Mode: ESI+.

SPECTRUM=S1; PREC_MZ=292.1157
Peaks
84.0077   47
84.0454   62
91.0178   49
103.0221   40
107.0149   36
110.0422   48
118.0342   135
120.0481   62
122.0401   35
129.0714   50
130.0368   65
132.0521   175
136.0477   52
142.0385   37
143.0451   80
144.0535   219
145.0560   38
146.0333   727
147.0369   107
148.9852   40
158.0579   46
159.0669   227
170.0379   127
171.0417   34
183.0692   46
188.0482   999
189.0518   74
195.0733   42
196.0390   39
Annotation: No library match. No confident formula. Low-mass fragments fit 159.0669 C8H7N4+, 143.0451 C5H7N2O3+. tR 1.4 min.

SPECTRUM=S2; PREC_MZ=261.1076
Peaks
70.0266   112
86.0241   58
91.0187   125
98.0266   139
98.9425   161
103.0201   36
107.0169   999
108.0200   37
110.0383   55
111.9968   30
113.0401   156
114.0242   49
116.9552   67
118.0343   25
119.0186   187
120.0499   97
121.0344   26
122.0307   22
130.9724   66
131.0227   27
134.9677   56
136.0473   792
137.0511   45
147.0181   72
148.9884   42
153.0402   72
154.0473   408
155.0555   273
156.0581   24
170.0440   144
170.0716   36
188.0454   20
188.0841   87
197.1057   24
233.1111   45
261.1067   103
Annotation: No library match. No confident formula. Losses from the precursor: C3H9NO2 to 170.0440. Low-mass fragments fit 86.0241 C3H4NO2+. tR 1.5 min.

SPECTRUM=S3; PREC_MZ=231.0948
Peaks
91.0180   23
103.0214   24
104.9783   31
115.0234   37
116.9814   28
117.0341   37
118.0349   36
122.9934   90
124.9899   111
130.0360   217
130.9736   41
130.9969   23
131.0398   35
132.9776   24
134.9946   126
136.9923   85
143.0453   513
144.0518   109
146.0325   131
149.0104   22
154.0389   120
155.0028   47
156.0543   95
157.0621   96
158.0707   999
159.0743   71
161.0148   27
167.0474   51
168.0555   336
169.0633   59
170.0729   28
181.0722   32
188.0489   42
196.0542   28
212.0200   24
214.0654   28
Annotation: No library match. No confident formula. tR 1.7 min.

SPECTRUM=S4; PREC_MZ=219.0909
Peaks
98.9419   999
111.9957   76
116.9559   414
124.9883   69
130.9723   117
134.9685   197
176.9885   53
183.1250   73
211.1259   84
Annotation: Likely inorganic or metal-containing ion. tR 1.8 min.

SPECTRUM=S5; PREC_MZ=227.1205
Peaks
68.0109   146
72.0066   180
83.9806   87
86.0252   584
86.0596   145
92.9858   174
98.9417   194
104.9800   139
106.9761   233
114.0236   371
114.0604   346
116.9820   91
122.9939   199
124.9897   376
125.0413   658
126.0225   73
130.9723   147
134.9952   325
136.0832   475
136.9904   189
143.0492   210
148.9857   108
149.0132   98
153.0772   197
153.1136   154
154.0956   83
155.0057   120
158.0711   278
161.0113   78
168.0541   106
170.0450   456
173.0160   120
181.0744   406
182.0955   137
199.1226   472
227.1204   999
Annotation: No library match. No confident formula. Low-mass fragments fit 153.1136 C7H13N4+, 86.0596 C4H8NO+. tR 2.0 min.

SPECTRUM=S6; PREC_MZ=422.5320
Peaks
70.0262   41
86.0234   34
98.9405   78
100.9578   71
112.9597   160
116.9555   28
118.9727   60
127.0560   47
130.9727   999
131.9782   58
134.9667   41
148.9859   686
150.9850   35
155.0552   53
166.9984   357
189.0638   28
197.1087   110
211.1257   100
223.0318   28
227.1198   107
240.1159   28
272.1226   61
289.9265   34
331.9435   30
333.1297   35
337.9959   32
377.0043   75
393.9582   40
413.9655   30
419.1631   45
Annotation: Likely inorganic or metal-containing ion. tR 2.0 min.

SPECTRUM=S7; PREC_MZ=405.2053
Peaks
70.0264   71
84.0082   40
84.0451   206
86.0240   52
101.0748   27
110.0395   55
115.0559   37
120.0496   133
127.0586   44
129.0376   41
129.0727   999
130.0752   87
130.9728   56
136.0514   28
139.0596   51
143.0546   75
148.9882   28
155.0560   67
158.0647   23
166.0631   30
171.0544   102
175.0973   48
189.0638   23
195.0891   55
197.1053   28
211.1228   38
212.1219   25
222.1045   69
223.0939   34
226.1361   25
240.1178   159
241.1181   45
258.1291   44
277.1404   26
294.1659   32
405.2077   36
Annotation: Probably not a sample metabolite as such: magnesium adduct ion, MgC14H34N2O8Na+. tR 2.3 min.

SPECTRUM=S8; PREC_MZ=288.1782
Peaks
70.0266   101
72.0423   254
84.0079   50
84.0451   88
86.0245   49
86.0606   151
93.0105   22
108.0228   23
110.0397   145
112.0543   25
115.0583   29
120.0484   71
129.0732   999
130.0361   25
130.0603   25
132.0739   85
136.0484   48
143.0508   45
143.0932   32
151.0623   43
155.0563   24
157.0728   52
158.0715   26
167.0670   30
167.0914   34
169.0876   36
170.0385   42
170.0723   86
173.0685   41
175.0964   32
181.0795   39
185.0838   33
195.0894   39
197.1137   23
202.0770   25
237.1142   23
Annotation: Probably not a sample metabolite as such: magnesium adduct ion, MgC13H28O5+. tR 2.4 min.

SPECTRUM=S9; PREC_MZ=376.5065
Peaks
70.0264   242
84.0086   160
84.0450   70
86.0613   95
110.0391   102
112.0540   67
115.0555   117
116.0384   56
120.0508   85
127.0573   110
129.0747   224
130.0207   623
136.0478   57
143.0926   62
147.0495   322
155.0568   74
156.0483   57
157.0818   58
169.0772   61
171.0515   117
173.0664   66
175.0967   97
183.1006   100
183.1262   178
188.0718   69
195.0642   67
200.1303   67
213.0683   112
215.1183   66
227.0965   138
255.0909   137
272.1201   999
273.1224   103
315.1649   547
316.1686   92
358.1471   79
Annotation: Likely inorganic or metal-containing ion. This scan alone may not settle the call. tR 2.4 min.

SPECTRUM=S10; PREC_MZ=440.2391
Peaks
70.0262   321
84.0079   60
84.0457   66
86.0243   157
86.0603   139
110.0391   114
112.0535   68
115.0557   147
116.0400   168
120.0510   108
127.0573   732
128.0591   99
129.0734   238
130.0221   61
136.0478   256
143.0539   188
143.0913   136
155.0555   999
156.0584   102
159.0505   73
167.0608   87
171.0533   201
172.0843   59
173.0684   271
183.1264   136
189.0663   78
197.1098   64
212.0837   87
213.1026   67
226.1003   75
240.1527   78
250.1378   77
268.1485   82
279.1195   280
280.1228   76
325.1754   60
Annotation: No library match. No confident formula. Low-mass fragments fit 167.0608 C11H7N2+, 86.0603 C4H8NO+, 84.0079 C3H2NO2+. tR 2.4 min.

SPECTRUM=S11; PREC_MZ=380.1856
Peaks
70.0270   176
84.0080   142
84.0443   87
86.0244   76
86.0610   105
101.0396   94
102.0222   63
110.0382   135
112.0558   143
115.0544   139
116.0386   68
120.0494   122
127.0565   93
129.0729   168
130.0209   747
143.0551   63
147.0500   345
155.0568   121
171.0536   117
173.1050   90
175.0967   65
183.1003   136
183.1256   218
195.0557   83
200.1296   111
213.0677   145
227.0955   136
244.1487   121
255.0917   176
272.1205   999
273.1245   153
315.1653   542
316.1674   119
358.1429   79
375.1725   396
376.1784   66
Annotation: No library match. No confident formula. Low-mass fragments fit 115.0544 C9H7+, 84.0443 C4H6NO+, 84.0080 C3H2NO2+. tR 2.4 min.

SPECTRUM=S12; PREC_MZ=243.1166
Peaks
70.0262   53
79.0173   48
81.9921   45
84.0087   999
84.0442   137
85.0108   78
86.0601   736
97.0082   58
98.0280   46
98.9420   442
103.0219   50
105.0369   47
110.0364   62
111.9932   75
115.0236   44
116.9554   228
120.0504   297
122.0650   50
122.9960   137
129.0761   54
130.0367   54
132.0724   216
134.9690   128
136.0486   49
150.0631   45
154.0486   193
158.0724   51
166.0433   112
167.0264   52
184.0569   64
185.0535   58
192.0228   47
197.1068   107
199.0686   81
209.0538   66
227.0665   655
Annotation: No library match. No confident formula. Low-mass fragments fit 86.0601 C4H8NO+, 84.0442 C4H6NO+. tR 2.5 min.

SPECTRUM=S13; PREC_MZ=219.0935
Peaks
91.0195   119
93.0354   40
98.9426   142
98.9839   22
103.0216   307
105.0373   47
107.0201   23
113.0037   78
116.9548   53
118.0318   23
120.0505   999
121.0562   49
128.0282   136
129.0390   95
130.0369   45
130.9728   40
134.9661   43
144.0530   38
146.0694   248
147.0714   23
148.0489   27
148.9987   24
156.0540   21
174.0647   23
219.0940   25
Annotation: Likely inorganic or metal-containing ion. This scan alone may not settle the call. tR 2.5 min.

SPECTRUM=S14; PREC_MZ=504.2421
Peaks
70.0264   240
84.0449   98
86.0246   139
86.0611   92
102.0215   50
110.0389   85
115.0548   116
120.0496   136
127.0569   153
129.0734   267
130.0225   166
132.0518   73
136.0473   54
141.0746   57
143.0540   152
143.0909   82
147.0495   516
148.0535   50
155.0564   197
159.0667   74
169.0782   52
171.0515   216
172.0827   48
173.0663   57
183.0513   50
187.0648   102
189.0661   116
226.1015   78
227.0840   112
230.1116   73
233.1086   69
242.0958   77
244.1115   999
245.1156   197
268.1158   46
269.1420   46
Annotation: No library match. No confident formula. Low-mass fragments fit 159.0667 C8H7N4+, 84.0449 C4H6NO+. tR 2.5 min.

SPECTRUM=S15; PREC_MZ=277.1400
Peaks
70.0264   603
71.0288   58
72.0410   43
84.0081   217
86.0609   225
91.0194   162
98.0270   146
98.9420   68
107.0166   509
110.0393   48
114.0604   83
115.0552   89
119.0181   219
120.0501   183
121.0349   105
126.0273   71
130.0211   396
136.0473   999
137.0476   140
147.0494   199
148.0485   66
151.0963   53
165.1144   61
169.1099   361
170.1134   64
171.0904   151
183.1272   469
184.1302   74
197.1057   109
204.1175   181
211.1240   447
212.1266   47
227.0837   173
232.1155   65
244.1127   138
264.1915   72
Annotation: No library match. No confident formula. Low-mass fragments fit 151.0963 C6H15O4+, 84.0081 C3H2NO2+. tR 2.6 min.

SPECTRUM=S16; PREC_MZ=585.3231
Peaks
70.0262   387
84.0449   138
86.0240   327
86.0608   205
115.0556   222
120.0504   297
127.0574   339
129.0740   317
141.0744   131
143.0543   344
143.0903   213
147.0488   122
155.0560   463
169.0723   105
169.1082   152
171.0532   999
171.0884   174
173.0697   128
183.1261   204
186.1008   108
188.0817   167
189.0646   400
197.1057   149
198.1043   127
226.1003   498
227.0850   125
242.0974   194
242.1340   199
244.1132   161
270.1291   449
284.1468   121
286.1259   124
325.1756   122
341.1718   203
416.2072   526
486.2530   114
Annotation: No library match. No confident formula. Low-mass fragments fit 169.1082 C7H13N4O+, 169.0723 C6H9N4O2+, 86.0240 C3H4NO2+, 84.0449 C4H6NO+. tR 2.6 min.

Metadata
Study organism: Skin microbe isolates
Mass spectrometer: impact HD
Sample: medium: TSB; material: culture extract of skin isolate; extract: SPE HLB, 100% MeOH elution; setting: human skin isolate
Study: Human Skin Microbiome Isolates
